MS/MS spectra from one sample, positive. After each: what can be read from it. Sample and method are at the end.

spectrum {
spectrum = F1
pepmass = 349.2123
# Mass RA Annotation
75.977 8
109.084 8
122.029 6
126.093 7
127.113 6
136.113 6 C9H14N+
137.081 6 C5H13O4+
166.131 6
168.104 8
192.103 12 C11H14NO2+
196.099 39
197.104 14
213.170 7
219.074 8
224.130 100 C12H18NO3+
225.134 14
226.101 6
249.102 6
253.051 6
285.122 10
294.205 6 C17H28NO3+ (loss of C2HNO)
307.065 7
319.041 6
331.177 7
334.186 6
345.101 8
347.119 7
349.213 27 C19H29N2O4+ (precursor)
}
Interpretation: Best ion formula, uncertain: C19H29N2O4+. This scan alone may not settle the call. RT = 3.8 min

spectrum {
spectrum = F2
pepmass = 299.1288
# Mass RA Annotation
83.083 6
105.069 11 C8H9+
107.050 57 C7H7O+
108.053 13
121.065 8 C8H9O+
126.091 28
127.094 7
132.160 6
133.064 100 C9H9O+
134.070 7
145.066 44 C10H9O+
149.052 6
163.153 6
199.245 7
202.070 6
233.136 6
235.116 11
239.019 6
263.106 20 C18H15O2+ (loss of 2 H2O)
264.110 9
268.964 6
269.824 6
277.131 6
279.146 6
281.117 56 C18H17O3+ (loss of H2O)
282.121 14
284.136 6
291.103 6
}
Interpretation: Tentatively Enterolactone, O=C1OCC(Cc2cccc(O)c2)C1Cc1cccc(O)c1 (C18H18O4, [M+H]+). RT = 3.8 min.
Candidates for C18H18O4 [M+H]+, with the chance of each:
Enterolactone, O=C1OCC(Cc2cccc(O)c2)C1Cc1cccc(O)c1 0.58
3,4-bis[(4-hydroxyphenyl)methyl]oxolan-2-one, O=C1OCC(Cc2ccc(O)cc2)C1Cc1ccc(O)cc1 0.05
not listed 0.37

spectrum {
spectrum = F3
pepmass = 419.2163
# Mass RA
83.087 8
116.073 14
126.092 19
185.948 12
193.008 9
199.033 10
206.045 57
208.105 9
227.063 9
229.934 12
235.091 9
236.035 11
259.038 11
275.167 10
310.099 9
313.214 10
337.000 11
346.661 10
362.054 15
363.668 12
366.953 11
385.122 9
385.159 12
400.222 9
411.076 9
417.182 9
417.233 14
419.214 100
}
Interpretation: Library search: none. No confident formula. Fragments with one fitting formula: 126.092 C7H12NO+, 83.087 C6H11+. RT = 3.9 min

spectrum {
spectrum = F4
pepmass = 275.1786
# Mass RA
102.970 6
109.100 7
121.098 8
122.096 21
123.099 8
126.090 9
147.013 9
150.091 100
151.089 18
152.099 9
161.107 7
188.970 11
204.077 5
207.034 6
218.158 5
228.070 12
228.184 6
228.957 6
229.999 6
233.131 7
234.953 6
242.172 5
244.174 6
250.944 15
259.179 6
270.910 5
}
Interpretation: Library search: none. Tentative formulas, best first: C13H27N2O2S+ (52% of fragment height). RT = 4.0 min

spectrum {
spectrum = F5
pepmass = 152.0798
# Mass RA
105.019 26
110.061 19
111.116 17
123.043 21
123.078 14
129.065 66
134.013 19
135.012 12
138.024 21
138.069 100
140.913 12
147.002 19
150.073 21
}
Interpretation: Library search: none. No confident formula. RT = 4.5 min

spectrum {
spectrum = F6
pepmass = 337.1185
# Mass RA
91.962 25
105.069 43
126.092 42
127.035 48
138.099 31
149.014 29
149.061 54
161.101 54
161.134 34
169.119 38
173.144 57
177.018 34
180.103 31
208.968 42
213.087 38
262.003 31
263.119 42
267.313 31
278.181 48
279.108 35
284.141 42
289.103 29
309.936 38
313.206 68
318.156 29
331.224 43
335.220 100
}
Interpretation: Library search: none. No confident formula. Precursor loses C2H2O3 to 263.119. Fragments with one fitting formula: 126.092 C7H12NO+. RT = 4.8 min

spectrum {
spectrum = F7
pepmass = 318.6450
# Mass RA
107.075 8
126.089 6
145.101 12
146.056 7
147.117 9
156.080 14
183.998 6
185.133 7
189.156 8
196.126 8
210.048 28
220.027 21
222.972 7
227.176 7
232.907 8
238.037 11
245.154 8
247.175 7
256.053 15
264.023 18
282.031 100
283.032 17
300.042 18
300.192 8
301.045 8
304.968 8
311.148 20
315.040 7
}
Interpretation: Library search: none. No confident formula. RT = 5.1 min

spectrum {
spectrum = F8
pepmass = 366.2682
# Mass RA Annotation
81.069 4 C6H9+
83.086 6 C6H11+
86.095 3
95.083 4
97.109 7
105.995 8 C2H4NO2S+
109.104 5
118.086 6 C5H12NO2+
124.007 39 C2H6NO3S+
126.004 4
137.137 3
153.002 3
159.118 4 C12H15+
193.961 4
252.270 3 C17H34N+
266.241 4
266.282 7 C18H36N+ (loss of H4O4S)
273.116 4
305.255 4
307.065 4
319.204 4
326.091 5
334.099 4
348.254 50 C18H38NO3S+ (loss of H2O)
349.262 9
356.181 6
364.214 8
366.265 100 C18H40NO4S+ (precursor)
}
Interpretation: Best ion formula, uncertain: C18H40NO4S+. RT = 5.6 min.
Candidates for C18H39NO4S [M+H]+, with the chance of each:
2-amino-3-hydroxy-octadecane-1-sulfonate, CCCCCCCCCCCCCCCC(O)C(N)CS(=O)(=O)O 0.19
2-(hexadecylamino)-2-hydroxyethanesulfonic acid, CCCCCCCCCCCCCCCCNC(O)CS(=O)(=O)O 0.05
not listed 0.76

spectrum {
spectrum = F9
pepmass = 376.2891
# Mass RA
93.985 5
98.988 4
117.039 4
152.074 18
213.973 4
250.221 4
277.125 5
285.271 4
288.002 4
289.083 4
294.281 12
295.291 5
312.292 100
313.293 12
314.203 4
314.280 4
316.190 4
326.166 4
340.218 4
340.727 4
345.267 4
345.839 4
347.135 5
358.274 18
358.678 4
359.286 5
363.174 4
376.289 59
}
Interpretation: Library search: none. Tentative formulas, best first: C20H42NO3S+ (45% of fragment height). RT = 5.7 min

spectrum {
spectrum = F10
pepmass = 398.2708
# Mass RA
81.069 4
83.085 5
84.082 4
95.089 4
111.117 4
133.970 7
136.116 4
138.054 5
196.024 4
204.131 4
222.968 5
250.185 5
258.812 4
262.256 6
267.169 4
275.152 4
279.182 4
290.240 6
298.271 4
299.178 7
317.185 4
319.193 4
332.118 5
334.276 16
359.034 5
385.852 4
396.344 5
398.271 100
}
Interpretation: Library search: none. No confident formula. Fragments with one fitting formula: 111.117 C8H15+, 84.082 C5H10N+, 83.085 C6H11+. Often a marker: 84.082 (lysine or pipecolate immonium); isomers are possible. RT = 5.7 min

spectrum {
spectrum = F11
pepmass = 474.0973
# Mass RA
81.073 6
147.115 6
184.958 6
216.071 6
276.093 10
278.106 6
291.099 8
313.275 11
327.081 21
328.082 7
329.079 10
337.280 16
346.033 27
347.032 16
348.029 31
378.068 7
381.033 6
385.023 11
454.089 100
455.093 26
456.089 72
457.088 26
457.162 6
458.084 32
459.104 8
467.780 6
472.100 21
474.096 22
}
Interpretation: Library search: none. No confident formula. Precursor loses H2O to 456.089, HF to 454.089. RT = 5.7 min

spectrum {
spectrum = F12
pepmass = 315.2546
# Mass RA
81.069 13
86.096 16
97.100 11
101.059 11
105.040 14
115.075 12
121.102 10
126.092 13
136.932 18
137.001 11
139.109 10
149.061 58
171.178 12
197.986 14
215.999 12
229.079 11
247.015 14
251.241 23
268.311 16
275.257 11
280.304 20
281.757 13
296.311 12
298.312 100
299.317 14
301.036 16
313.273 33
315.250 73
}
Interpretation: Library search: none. No confident formula. Fragments with one fitting formula: 86.096 C5H12N+. Often a marker: 86.096 (leucine or isoleucine immonium); isomers are possible. RT = 6.0 min

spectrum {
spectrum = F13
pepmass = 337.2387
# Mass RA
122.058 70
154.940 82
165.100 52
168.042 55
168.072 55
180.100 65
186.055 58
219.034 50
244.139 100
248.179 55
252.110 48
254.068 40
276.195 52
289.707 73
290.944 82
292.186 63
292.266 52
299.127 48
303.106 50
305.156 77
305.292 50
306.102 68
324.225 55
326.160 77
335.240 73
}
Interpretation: Best ion formula, uncertain: C20H33O4+. This scan alone may not settle the call. RT = 6.0 min

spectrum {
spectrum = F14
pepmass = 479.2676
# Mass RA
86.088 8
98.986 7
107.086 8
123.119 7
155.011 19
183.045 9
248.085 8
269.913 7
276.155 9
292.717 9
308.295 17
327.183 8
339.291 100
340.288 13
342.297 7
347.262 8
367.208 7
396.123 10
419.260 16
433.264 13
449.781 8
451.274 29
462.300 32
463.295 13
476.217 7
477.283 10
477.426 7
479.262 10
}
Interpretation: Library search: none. No confident formula. Precursor loses CO to 451.274, CH2O2 to 433.264. Fragments with one fitting formula: 107.086 C8H11+. RT = 6.2 min

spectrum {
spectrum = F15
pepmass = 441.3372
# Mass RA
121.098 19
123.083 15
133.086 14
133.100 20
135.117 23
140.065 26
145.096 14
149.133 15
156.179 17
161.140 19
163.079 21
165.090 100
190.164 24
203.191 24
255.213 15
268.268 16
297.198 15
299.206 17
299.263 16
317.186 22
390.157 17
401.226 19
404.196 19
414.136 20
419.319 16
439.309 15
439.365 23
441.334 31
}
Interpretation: Best ion formula, uncertain: C29H45O3+. Much of the strong signal is not assigned to this ion. RT = 6.6 min

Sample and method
Organism or sample type: Homo sapiens
Instrument: impact
Run details: extract: ethanol-water (9:1); time: day 0; clinical group: healthy; method: C18 reverse phase, ESI positive, Maxis Impact HD; material: feces
Data set: Malawi Legume Study
Tags: Stool, metabolomics
Repository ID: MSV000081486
